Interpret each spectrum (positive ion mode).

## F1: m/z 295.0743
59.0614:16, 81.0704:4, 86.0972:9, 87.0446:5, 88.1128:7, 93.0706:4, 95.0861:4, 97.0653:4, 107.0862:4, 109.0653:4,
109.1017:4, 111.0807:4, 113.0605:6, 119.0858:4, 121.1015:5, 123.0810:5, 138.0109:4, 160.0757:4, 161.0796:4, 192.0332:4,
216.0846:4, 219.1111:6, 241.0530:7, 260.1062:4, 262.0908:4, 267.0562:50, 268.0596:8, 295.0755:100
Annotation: Tentatively estazolam, Clc1ccc2c(c1)C(c1ccccc1)=NCc1nncn1-2 (C16H11ClN4, [M+H]+). Likely class: Benzodiazepines. (p = 0.59). Observed at 1.9 min.
Structure candidates for C16H11ClN4 [M+H]+, most likely first: 59% estazolam, Clc1ccc2c(c1)C(c1ccccc1)=NCc1nncn1-2 | 41% not listed

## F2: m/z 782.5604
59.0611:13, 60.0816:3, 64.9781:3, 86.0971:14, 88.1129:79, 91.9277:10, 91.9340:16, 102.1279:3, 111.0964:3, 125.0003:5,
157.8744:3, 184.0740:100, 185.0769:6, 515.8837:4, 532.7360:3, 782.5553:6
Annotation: Likely the lipid PC 36:5 (C44H78NO8P, [M+H]+). The selected precursor is its M+2 isotope peak. (p = 0.73). Observed at 9.9 min.

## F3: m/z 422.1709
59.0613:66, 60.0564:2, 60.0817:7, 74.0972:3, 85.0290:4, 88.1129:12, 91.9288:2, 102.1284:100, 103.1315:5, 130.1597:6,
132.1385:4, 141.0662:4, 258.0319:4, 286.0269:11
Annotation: Formula candidates: C23H24N3O5+ (82% of fragment height). Fragments with one fitting formula: 130.1597 C8H20N+, 102.1284 C6H16N+, 88.1129 C5H14N+, 60.0817 C3H10N+, 59.0613 C2H7N2+. Observed at 1.8 min.

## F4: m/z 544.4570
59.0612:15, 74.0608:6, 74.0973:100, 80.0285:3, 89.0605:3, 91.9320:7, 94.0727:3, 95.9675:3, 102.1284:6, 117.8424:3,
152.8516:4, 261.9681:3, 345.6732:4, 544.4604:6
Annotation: The ion is C31H62NO6+. Likely class: Glycerolipids. This scan alone may not settle the call. (p = 0.96). Observed at 8.7 min.

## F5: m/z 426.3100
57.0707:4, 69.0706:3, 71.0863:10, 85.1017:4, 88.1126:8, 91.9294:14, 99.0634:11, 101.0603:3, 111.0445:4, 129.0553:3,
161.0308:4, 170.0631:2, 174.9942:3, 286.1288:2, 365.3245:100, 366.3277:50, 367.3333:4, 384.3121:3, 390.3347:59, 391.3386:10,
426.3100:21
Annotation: Losses from the precursor: HCl to 390.3347. Fragments with one fitting formula: 88.1126 C5H14N+, 71.0863 C5H11+. Observed at 6.8 min.

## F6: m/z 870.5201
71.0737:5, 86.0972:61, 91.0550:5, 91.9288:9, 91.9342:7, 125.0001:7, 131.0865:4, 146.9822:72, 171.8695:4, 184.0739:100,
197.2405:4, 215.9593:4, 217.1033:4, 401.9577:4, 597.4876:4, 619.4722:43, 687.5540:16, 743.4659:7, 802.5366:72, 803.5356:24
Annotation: Fragments with one fitting formula: 91.0550 C7H7+, 86.0972 C5H12N+. Observed at 11.2 min.

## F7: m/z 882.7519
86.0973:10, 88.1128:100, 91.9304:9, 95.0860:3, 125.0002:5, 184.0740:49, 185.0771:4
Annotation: Fragments with one fitting formula: 88.1128 C5H14N+, 86.0973 C5H12N+. Observed at 15.2 min.

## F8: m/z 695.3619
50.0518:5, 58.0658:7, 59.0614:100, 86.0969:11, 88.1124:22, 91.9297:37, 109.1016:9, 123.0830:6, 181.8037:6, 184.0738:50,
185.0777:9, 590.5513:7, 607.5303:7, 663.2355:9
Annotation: Fragments with one fitting formula: 109.1016 C8H13+, 88.1124 C5H14N+, 86.0969 C5H12N+, 59.0614 C2H7N2+, 58.0658 C3H8N+. Observed at 12.7 min.

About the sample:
Organism or sample type: Homo sapiens
Instrument: Q-Exactive
Preparation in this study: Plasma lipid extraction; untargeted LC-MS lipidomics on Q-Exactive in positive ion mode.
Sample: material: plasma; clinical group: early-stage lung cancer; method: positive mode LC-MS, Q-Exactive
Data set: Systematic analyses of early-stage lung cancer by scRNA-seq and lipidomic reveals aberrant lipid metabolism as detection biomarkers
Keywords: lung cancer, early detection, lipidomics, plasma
